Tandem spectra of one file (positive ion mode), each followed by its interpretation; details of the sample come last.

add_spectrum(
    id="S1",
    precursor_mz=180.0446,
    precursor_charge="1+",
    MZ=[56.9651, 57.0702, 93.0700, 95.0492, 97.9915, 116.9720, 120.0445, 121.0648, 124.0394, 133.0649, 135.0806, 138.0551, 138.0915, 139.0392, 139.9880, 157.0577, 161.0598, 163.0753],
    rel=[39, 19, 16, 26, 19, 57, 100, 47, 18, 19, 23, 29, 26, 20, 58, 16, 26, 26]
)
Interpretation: No annotation. Retention 432 s.

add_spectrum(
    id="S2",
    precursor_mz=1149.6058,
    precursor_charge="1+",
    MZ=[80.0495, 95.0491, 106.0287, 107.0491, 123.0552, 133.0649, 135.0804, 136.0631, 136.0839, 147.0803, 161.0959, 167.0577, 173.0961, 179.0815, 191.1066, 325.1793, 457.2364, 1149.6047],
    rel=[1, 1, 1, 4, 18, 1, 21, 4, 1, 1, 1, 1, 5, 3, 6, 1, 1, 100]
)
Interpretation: Fragments with one fitting formula: 135.0804 C9H11O+, 123.0552 C6H7N2O+, 107.0491 C7H7O+. Retention 432 s.

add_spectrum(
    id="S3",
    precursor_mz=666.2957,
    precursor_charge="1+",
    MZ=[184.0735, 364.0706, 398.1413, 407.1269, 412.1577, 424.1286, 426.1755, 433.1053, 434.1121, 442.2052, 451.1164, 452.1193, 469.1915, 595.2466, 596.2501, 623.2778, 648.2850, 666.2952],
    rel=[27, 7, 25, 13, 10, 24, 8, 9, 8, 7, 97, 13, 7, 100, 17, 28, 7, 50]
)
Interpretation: Unassigned. Retention 432 s.

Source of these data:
MS platform: Q Exactive
Run type: blank
Method: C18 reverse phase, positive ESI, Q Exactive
Project: Chemical and Genetic Fungal Diversity
Repository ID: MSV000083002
